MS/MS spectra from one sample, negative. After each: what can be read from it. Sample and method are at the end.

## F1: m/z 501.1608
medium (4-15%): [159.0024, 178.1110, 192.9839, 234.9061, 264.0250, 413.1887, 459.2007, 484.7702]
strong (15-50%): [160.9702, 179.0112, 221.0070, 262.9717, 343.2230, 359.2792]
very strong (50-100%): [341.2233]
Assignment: Ion formula probably C22H29O13-. This ion alone may not settle the call. Much of the strong signal is not assigned to this ion. Retention time: 38.0 min. Collision energy 35.

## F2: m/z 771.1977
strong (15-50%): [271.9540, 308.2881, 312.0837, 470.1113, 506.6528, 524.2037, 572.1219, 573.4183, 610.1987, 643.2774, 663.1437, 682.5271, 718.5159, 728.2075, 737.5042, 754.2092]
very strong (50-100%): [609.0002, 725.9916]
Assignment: Ion formula probably C33H39O21-. This scan alone may not settle the call. Much of the strong signal is not assigned to this ion. Retention time: 37.8 min. Collision energy 35.

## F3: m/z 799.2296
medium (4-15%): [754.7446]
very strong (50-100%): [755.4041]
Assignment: Ion formula probably C35H43O21-. Much of the strong signal is not assigned to this ion. Retention time: 37.8 min. Collision energy 35.

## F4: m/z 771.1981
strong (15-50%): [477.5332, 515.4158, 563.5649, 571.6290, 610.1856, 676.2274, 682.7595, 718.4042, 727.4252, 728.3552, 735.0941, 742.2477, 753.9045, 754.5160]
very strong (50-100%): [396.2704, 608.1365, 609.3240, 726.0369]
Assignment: Ion formula probably C33H39O21-. Much of the strong signal is not assigned to this ion. Retention time: 37.7 min. Collision energy 35.

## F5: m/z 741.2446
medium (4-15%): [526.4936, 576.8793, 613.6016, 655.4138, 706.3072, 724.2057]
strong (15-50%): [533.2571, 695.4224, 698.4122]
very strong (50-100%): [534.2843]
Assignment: Ion formula probably C30H45O21-. This scan alone may not settle the call. Retention time: 37.9 min. Collision energy 35.

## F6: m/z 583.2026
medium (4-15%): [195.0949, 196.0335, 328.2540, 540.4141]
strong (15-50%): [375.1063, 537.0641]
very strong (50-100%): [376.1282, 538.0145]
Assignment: Ion formula probably C27H35O14-. This scan alone may not settle the call. Much of the strong signal is not assigned to this ion. Retention time: 38.0 min. Collision energy 35.

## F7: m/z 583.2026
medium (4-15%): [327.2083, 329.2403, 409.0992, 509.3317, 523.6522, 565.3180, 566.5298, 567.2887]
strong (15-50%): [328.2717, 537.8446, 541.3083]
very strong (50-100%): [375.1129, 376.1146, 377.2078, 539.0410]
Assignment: Ion formula probably C27H35O14-. Much of the strong signal is not assigned to this ion. Retention time: 37.6 min. Collision energy 35.

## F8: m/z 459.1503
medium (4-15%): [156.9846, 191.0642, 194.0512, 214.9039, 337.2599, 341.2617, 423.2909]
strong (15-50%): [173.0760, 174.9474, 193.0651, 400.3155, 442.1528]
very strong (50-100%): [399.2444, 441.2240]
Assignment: Ion formula probably C20H27O12-. This scan alone may not settle the call. Much of the strong signal is not assigned to this ion. Retention time: 37.7 min. Collision energy 35.

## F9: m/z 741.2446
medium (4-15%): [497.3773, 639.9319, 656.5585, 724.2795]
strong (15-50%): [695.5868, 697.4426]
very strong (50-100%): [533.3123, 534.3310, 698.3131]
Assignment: Ion formula probably C30H45O21-. This scan alone may not settle the call. Much of the strong signal is not assigned to this ion. Retention time: 37.8 min. Collision energy 35.

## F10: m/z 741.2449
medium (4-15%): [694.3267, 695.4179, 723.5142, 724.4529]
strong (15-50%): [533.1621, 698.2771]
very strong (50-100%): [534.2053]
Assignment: Ion formula probably C30H45O21-. This scan alone may not settle the call. Retention time: 37.8 min. Collision energy 35.

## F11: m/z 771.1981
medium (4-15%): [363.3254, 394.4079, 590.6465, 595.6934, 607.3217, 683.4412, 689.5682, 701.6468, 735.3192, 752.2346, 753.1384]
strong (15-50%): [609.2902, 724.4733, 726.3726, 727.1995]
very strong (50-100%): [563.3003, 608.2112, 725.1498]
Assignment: Ion formula probably C33H39O21-. Retention time: 37.7 min. Collision energy 35.

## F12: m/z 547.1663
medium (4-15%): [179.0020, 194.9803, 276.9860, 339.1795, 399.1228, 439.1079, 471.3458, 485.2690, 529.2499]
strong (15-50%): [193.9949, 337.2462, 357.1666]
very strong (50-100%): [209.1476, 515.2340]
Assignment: The ion is C23H31O15-. This scan alone may not settle the call. Much of the strong signal is not assigned to this ion. Retention time: 37.7 min. Collision energy 35.

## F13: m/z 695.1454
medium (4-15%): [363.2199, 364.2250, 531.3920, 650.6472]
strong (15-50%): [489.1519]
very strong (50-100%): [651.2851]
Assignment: The ion is C30H31O19-. This scan alone may not settle the call. Much of the strong signal is not assigned to this ion. Retention time: 37.6 min. Collision energy 35.

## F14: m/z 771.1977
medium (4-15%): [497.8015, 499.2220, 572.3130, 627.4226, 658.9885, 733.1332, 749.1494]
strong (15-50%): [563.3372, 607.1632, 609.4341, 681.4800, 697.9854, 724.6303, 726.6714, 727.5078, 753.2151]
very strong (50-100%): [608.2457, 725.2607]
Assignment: Ion formula probably C33H39O21-. Much of the strong signal is not assigned to this ion. Retention time: 37.6 min. Collision energy 35.

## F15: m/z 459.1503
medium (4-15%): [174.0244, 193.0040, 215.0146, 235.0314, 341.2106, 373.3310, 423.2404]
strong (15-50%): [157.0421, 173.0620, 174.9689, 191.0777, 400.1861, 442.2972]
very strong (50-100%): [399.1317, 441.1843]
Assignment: Ion formula probably C20H27O12-. Much of the strong signal is not assigned to this ion. Retention time: 37.7 min. Collision energy 35.

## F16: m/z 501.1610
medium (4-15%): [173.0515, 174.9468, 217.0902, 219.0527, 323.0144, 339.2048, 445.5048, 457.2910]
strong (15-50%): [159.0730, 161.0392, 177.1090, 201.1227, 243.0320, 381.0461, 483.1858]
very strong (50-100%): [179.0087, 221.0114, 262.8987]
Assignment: Ion formula probably C22H29O13-. This ion alone may not settle the call. Much of the strong signal is not assigned to this ion. Retention time: 37.8 min. Collision energy 35.

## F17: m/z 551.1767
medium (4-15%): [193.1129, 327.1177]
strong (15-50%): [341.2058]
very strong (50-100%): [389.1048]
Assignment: Ion C26H31O13-, likely [M-H]- of C26H32O13; structure open. This scan alone may not settle the call. Retention time: 37.9 min. Collision energy 35.
Structure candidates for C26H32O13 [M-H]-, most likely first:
- COc1cc(C=CC(=O)O)ccc1OC(CO)C(O)c1ccc(OC2OC(CO)C(O)C(O)C2O)c(OC)c1, p=14%
- COc1cc(C2OCC3(O)C(c4ccc(OC5OC(CO)C(O)C(O)C5O)c(OC)c4)OCC23O)ccc1O, p=3%
- something else, p=83%

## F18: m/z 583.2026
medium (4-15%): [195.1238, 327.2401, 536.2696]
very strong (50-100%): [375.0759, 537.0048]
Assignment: Ion formula probably C27H35O14-. This scan alone may not settle the call. Retention time: 37.9 min. Collision energy 35.

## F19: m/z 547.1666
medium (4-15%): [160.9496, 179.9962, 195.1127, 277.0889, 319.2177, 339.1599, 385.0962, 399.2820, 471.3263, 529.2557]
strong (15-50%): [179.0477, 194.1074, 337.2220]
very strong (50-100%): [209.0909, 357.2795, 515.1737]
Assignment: The ion is C23H31O15-. This scan alone may not settle the call. Much of the strong signal is not assigned to this ion. Retention time: 37.8 min. Collision energy 35.

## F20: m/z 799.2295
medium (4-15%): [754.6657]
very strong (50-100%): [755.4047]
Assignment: Ion formula probably C35H43O21-. Much of the strong signal is not assigned to this ion. Retention time: 37.9 min. Collision energy 35.

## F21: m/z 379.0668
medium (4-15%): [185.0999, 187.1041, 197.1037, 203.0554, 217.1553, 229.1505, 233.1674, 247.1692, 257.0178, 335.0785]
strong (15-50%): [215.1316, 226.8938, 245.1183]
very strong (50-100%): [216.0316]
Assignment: Ion formula probably C17H15O10-. Much of the strong signal is not assigned to this ion. Retention time: 37.6 min. Collision energy 35.

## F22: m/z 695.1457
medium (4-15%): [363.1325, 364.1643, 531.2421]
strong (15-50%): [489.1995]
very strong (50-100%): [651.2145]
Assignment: The ion is C30H31O19-. This scan alone may not settle the call. Much of the strong signal is not assigned to this ion. Retention time: 37.6 min. Collision energy 35.

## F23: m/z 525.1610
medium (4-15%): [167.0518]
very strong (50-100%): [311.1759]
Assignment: Ion formula probably C24H29O13-. This scan alone may not settle the call. Much of the strong signal is not assigned to this ion. Retention time: 37.9 min. Collision energy 35.

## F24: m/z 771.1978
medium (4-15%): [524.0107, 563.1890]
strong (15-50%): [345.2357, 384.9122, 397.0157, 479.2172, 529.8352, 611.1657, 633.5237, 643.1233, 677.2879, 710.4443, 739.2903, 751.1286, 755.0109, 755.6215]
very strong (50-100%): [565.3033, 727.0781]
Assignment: Ion formula probably C33H39O21-. Much of the strong signal is not assigned to this ion. Retention time: 37.9 min. Collision energy 35.

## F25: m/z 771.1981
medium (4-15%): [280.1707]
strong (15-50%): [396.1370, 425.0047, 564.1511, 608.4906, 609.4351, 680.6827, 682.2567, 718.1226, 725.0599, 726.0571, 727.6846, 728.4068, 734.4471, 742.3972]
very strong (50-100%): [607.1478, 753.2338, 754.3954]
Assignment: Ion formula probably C33H39O21-. Much of the strong signal is not assigned to this ion. Retention time: 37.7 min. Collision energy 35.

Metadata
Listed for the study as a whole: Petroselinum crispum, blank sample
Acquired on: LTQ-FT (Thermo Fisher Scientific)
Sample: treatment: cultivation shelf grown, 34S labeled; organism: Petroselinum crispum; cultivar: Paramount
Project: LC-MS analysis of parsley
Repository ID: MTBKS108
